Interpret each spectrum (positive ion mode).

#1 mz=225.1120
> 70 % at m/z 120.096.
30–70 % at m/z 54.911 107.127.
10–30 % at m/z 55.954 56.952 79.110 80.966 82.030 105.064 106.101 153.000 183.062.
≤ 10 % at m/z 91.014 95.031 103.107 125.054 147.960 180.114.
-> The ion is C12H17O4+. This scan alone may not settle the call. Some main peaks are unassigned, so the spectrum may be mixed. Retention time: 3170 s.

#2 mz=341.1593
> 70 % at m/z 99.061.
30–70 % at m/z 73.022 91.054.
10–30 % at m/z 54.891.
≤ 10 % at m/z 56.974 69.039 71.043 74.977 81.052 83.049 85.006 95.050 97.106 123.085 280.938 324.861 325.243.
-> Not annotated. Retention time: 3170 s.

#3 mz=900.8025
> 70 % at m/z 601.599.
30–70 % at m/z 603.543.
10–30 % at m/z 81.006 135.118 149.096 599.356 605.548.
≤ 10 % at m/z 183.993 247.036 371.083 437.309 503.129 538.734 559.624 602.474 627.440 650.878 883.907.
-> Best ion formula, uncertain: C57H106NO6+. Retention time: 3170 s.

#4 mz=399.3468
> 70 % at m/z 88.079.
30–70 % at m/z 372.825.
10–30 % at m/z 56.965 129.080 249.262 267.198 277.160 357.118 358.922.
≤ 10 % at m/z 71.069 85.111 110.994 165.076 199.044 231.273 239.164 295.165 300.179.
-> Best ion formula, uncertain: C24H47O4+. Some main peaks are unassigned, so the spectrum may be mixed. Retention time: 3170 s.

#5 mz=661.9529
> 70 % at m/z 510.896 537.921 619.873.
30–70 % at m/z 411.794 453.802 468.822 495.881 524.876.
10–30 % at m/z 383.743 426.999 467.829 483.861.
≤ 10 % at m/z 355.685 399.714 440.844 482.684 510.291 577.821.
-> Likely inorganic or metal-containing ion. Estimated probability 0.65. Retention time: 3171 s.

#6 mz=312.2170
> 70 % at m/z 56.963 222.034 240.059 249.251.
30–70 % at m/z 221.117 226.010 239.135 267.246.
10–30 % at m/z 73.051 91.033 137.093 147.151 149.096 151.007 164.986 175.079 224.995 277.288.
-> Best ion formula, uncertain: C17H30NO4+. Some main peaks are unassigned, so the spectrum may be mixed. Retention time: 3171 s.

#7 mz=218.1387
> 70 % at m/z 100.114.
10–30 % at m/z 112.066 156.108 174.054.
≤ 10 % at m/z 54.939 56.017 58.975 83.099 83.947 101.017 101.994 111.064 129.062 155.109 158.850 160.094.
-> Best ion formula, uncertain: C10H20NO4+. Some main peaks are unassigned, so the spectrum may be mixed. Retention time: 3171 s.

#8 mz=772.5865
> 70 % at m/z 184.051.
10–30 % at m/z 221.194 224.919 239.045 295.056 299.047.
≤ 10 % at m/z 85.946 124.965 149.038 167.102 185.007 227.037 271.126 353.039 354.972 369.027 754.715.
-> Tentatively the lipid PE 38:2 (C43H82NO8P, [M+H]+). This scan alone may not settle the call. Estimated probability 0.66. Retention time: 3171 s.
Peak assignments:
- m/z 295.056 C10H16O8P+

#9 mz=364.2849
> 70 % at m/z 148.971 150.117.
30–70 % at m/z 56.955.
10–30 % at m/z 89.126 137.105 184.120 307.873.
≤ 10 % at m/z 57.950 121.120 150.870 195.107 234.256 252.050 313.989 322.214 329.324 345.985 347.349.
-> Best ion formula, uncertain: C22H38NO3+. Some main peaks are unassigned, so the spectrum may be mixed. Retention time: 3171 s.

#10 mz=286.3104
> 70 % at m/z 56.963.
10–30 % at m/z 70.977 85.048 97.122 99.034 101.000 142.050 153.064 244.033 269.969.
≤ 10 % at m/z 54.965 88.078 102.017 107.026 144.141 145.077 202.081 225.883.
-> Best ion formula, uncertain: C18H40NO+. Some main peaks are unassigned, so the spectrum may be mixed. Retention time: 3171 s.

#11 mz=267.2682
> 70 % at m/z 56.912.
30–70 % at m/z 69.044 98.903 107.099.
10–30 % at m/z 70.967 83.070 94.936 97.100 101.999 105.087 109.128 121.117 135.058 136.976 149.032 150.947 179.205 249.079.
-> No confident match or formula. Retention time: 3172 s.

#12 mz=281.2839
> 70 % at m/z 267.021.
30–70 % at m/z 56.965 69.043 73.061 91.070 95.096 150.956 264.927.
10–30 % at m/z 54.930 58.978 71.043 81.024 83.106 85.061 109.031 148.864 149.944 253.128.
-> Not annotated. Retention time: 3172 s.

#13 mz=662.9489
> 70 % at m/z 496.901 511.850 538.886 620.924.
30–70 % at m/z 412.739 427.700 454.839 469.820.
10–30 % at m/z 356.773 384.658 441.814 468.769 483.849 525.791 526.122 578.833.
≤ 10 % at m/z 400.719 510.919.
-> Likely inorganic or metal-containing ion. Estimated probability 0.65. Retention time: 3172 s.

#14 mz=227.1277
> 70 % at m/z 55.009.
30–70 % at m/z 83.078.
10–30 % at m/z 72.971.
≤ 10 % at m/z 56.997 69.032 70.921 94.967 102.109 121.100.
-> The ion is C12H19O4+. This scan alone may not settle the call. Some main peaks are unassigned, so the spectrum may be mixed. Retention time: 3172 s.

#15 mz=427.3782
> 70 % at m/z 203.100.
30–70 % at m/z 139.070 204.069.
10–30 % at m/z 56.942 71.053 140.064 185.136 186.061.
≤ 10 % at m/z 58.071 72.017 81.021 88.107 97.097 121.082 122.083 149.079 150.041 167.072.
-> The ion is C26H51O4+. This scan alone may not settle the call. Some main peaks are unassigned, so the spectrum may be mixed. Retention time: 3172 s.

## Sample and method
Organism: Homo sapiens
Instrument: Orbitrap Eclipse
Sample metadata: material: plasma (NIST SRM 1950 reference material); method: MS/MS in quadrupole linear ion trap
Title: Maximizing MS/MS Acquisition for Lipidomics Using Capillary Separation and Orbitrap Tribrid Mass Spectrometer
